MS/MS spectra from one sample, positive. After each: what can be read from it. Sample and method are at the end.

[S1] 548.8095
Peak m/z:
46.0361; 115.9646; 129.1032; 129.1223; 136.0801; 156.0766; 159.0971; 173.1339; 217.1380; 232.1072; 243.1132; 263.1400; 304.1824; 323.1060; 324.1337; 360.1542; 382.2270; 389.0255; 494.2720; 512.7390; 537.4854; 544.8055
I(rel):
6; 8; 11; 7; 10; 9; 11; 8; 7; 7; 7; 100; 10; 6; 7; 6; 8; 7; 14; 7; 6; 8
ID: Fragments with one fitting formula: 156.0766 C6H10N3O2+. It comes off at 4.0 min.

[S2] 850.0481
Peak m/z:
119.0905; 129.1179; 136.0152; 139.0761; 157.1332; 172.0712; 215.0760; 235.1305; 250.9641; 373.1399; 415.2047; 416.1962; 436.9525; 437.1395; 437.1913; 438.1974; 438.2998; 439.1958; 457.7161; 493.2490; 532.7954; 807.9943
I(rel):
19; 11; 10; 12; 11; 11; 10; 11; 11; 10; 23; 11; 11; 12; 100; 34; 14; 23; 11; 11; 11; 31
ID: Fragments with one fitting formula: 172.0712 C6H10N3O3+, 139.0761 C8H11O2+. It comes off at 6.1 min.

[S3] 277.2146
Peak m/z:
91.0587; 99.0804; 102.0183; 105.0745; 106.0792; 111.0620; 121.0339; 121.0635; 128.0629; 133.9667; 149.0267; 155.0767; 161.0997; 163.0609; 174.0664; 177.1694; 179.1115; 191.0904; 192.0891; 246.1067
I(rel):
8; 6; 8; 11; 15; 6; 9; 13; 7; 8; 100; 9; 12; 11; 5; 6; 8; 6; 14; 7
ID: Fragments with one fitting formula: 99.0804 C6H11O+. It comes off at 7.8 min.

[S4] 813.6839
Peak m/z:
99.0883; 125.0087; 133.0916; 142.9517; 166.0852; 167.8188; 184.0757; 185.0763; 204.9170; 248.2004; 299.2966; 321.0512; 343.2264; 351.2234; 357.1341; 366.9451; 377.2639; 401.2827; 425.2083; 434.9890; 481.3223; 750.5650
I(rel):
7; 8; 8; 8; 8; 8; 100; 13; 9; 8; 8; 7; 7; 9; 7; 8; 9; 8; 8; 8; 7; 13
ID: Likely the lipid SM 42:2;O2 (C47H93N2O6P, [M+H]+). It comes off at 8.0 min.

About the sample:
Organism or sample type: Mus musculus
Mass spectrometer: maXis
Material: duodenum tissue
Extract: methanol-water (7:3)
Method: C18 reverse phase, ESI positive, maXis impact HD
Genotype: specific pathogen free
Study: GF vs. SPF Mouse Duodenum
